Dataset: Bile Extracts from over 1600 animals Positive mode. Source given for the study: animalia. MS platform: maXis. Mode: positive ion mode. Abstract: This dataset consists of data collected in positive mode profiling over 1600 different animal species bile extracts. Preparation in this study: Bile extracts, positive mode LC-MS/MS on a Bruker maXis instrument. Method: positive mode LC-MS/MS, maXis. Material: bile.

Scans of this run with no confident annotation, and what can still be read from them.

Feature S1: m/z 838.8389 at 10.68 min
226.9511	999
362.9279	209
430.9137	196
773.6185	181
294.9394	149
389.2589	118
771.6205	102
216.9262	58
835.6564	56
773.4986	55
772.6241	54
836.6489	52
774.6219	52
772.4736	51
Probably not a sample metabolite as such: salt cluster ion, C12H8O20F6Na11+. A better scan would help confirm this.

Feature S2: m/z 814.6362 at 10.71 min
814.6311	999	C46H89NO8P+ precursor
446.2899	765
449.2830	230
447.2889	199
200.9557	159
184.0753	150	C12H10NO+
270.9799	142
745.5663	132	C42H82O8P+ loss of C4H7N
417.2639	131
226.9550	130
450.2952	129	C22H45NO6P+
435.2822	114
336.9292	110
448.2970	105
Tentatively the lipid PC 38:2 (C46H88NO8P, [M+H]+). A better scan would help confirm this.

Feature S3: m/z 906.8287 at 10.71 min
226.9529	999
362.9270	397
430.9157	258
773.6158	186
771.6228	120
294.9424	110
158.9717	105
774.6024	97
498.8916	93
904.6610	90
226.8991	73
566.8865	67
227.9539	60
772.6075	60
Probably not a sample metabolite as such: salt cluster ion, C13H9O22F6Na12+. A better scan would help confirm this.

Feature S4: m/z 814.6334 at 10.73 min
814.6341	999	C46H89NO8P+ precursor
446.2885	774
447.2933	335
449.2852	328
200.9441	183
369.3465	161
745.5771	159	C42H82O8P+ loss of C4H7N
448.2938	140
414.2563	122
270.9670	112
745.5372	108
446.2058	92
345.1974	91
377.2377	90
Tentatively the lipid PC 38:2 (C46H89NO8P, [M]+).

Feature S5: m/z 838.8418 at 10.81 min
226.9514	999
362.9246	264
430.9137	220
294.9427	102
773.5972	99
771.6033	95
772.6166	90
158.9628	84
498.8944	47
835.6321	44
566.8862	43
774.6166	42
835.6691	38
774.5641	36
Probably not a sample metabolite as such: salt cluster ion, C12H8O20F6Na11+.

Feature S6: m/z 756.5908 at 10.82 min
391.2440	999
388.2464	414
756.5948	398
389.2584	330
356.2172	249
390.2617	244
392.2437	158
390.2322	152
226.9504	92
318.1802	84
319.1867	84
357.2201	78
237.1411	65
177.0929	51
Tentative formulas, best first: C43H83NO7P+ 0.47. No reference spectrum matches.

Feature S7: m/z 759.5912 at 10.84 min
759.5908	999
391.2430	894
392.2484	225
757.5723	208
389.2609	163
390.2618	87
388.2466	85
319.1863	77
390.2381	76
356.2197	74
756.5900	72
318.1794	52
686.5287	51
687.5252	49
Tentative formulas, best first: C43H84O8P+ 0.28. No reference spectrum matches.

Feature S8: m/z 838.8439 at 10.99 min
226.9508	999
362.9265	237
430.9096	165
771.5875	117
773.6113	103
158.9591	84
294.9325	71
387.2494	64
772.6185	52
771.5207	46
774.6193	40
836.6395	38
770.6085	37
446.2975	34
Probably not a sample metabolite as such: salt cluster ion, C12H8O20F6Na11+.

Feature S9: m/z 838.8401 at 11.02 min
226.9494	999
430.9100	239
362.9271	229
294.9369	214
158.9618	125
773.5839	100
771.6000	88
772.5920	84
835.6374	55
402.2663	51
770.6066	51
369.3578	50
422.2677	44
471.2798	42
Probably not a sample metabolite as such: salt cluster ion, C12H8O20F6Na11+.

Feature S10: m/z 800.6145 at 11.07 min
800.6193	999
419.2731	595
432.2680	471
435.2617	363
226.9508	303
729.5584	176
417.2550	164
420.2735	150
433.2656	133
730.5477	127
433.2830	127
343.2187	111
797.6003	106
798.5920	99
Best ion formula, uncertain: C45H87NO8P+.

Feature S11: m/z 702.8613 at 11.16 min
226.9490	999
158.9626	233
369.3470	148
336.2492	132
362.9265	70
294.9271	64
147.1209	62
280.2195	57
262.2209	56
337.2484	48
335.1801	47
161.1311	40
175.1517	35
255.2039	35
Probably not a sample metabolite as such: salt cluster ion, C7H14O21P2Na9+. A better scan would help confirm this.

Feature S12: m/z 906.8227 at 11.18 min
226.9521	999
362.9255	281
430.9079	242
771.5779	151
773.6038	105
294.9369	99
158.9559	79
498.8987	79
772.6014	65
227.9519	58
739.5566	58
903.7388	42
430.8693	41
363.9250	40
Probably not a sample metabolite as such: salt cluster ion, C13H13O26Na14+.

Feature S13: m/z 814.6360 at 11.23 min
814.6282	999	C46H89NO8P+ precursor
446.2880	585
447.2985	340
448.3000	221
449.2861	176
369.3451	164
200.9542	142
812.5817	129
346.1989	125
812.6339	119
419.2793	103	C25H39O5+
418.2580	90
472.9011	89
448.2626	79
Tentatively the lipid PC 38:2 (C46H88NO8P, [M+H]+). A better scan would help confirm this.

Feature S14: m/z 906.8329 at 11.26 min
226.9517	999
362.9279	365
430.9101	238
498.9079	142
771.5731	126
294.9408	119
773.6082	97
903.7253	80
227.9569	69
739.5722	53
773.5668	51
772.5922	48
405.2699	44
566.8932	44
Probably not a sample metabolite as such: salt cluster ion, C13H13O26Na14+. A better scan would help confirm this.

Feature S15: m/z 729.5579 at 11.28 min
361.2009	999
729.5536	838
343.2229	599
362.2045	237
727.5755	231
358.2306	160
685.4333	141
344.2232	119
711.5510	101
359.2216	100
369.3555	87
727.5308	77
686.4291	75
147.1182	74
Mass differences fit H2O to 711.5510. Tentative formulas, best first: C40H77N2O9+ 0.08. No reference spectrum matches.

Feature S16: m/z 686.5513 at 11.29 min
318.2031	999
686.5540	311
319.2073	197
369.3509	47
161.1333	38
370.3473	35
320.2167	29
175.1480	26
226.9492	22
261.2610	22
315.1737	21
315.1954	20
Best ion formula, uncertain: C45H74NaO3+. What was isolated is the M+1 isotope of that ion.

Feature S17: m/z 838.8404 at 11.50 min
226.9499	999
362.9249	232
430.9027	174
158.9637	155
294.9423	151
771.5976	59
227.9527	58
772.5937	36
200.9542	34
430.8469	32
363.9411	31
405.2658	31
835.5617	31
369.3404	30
Probably not a sample metabolite as such: salt cluster ion, C12H8O20F6Na11+. A better scan would help confirm this.

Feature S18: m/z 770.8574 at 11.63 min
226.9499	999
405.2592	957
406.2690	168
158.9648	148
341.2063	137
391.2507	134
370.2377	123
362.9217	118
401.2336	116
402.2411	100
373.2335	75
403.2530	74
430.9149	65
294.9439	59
Probably not a sample metabolite as such: salt cluster ion, C11H7O18F6Na10+. A better scan would help confirm this.

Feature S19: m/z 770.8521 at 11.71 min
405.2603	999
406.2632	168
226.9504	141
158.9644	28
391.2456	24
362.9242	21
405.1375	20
Probably not a sample metabolite as such: salt cluster ion, C11H7O18F6Na10+. A better scan would help confirm this.

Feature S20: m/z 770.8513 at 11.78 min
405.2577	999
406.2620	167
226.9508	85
Probably not a sample metabolite as such: salt cluster ion, C11H7O18F6Na10+. A better scan would help confirm this.

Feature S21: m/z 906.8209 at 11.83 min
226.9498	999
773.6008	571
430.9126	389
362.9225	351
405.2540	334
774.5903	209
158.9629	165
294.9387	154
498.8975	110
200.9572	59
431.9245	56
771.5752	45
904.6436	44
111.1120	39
Probably not a sample metabolite as such: salt cluster ion, C13H13O26Na14+. A better scan would help confirm this.

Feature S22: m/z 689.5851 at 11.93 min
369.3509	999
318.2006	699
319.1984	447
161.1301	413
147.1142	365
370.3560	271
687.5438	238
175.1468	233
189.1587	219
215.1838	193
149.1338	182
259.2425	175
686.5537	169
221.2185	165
Tentatively the lipid CE 20:4;O (C47H76O3, [M+H]+).

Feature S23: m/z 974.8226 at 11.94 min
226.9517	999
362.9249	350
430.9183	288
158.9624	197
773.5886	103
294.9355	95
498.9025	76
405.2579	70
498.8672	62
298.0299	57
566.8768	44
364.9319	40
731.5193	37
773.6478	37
Probably not a sample metabolite as such: salt cluster ion, C14H14O28Na15+.

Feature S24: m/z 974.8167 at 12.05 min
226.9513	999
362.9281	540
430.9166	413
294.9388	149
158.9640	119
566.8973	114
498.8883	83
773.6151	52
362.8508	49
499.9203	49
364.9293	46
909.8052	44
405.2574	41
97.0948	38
Best ion formula, uncertain: C63H108NO6+. A better scan would help confirm this. Some main peaks are unassigned, so the spectrum may be mixed.

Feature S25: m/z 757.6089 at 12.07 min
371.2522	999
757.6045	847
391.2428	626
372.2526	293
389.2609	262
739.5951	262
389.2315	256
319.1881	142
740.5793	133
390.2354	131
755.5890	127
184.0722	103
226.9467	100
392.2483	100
Mass differences fit NH3 to 740.5793, H2O to 739.5951. Tentative formulas, best first: C46H81N2O6+ 0.35. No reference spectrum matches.

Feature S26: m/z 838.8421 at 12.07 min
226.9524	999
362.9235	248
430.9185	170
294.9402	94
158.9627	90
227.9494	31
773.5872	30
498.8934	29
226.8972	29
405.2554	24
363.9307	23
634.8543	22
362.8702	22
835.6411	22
Probably not a sample metabolite as such: salt cluster ion, C12H8O20F6Na11+.

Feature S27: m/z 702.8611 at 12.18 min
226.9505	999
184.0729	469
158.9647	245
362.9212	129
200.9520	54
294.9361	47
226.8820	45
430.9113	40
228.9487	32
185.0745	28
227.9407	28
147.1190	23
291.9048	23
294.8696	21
Probably not a sample metabolite as such: salt cluster ion, C7H14O21P2Na9+. A better scan would help confirm this.

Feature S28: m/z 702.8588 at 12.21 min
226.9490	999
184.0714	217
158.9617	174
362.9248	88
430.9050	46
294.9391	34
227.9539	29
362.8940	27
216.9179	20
Probably not a sample metabolite as such: salt cluster ion, C7H14O21P2Na9+.

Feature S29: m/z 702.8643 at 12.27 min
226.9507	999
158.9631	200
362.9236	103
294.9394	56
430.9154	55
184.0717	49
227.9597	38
Probably not a sample metabolite as such: salt cluster ion, C7H14O21P2Na9+. A better scan would help confirm this.

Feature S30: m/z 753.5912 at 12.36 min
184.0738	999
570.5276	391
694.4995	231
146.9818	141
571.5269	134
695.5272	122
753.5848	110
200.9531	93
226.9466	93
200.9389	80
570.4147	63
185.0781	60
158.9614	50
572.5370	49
Likely formula C43H81N2O6P ([M+H]+, ion C43H82N2O6P+).

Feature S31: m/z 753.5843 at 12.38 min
184.0730	999	C5H15NO4P+
570.5209	314
694.5191	189	C40H73NO6P+ loss of C3H9N
571.5259	123
695.5051	117	C39H72N2O6P+ loss of C4H10
753.5836	103	C43H82N2O6P+ precursor
146.9798	83
124.9992	73
694.4268	56
226.9313	46
196.0720	45	C6H15NO4P+
278.8860	44
226.9610	42
280.8980	41
Best ion formula, uncertain: C43H82N2O6P+. A better scan would help confirm this.
